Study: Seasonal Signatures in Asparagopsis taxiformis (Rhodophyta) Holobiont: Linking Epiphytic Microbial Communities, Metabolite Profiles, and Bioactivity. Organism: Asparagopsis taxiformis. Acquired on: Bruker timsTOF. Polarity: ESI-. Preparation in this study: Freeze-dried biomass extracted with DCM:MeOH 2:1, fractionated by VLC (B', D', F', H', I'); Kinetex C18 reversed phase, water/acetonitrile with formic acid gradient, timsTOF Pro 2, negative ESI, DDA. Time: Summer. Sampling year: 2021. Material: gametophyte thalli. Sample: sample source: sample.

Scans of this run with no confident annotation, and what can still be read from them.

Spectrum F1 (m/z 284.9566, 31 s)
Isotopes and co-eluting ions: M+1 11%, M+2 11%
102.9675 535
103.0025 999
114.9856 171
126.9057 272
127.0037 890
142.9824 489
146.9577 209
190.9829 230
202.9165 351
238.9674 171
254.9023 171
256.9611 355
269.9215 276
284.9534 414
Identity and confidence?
Precursor loses CO to 256.9611.

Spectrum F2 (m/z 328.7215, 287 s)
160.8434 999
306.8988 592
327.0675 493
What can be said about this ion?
Reads as inorganic or metal-containing ion. This scan alone may not settle the call. Confidence 0.66.

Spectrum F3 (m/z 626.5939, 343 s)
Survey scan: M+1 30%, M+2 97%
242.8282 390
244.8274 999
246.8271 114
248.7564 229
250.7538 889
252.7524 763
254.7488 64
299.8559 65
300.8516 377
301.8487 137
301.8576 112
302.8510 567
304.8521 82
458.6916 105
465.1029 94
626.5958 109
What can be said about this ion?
Reads as inorganic or metal-containing ion. Confidence 0.80.

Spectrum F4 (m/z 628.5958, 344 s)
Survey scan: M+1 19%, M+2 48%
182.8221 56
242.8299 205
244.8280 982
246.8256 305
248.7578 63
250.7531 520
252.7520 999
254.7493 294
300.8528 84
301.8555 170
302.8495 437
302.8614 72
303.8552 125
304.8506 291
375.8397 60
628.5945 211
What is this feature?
Reads as inorganic or metal-containing ion. Confidence 0.80.

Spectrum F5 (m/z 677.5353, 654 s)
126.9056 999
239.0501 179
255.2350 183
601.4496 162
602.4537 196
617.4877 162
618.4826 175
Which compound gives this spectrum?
Best ion formula, uncertain: C41H73O7-. This scan alone may not settle the call. Much of the strong signal is not assigned to this ion.
